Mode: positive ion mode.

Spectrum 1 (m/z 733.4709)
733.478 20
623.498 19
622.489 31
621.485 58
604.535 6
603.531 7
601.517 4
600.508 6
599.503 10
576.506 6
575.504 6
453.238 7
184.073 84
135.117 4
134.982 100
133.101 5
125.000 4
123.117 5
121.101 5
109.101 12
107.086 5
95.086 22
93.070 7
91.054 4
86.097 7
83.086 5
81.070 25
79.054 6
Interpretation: Small ions: 109.101 C8H13+, 95.086 C7H11+, 81.070 C6H9+. Formula: undetermined. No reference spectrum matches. Retention 5.5 min.

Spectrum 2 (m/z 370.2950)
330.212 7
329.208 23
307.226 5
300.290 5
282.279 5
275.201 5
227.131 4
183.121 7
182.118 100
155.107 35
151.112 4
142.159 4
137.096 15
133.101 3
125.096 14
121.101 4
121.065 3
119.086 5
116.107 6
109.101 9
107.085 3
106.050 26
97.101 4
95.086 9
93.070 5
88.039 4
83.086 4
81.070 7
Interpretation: Tentative composition C21H40NO4+. Confidence 0.76. Retention 5.4 min.

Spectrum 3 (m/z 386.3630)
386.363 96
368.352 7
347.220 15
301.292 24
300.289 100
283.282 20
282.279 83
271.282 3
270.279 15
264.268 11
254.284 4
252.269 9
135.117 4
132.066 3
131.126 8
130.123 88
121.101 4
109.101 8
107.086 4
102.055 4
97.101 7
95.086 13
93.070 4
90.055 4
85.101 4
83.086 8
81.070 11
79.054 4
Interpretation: Ion C23H48NO3+, likely [M+H]+ of C23H47NO3; structure open. Confidence 0.74. Retention 5.5 min.

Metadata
Species: Zea mays with Bacillus subtilis
Instrument: Q-Exactive
Preparation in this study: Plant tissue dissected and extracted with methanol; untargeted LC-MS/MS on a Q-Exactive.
Run details: treatment: Bacillus subtilis inoculation; extract: methanol; material: corn plant tissue
Project: Corn-Bacillus Interaction V
Repository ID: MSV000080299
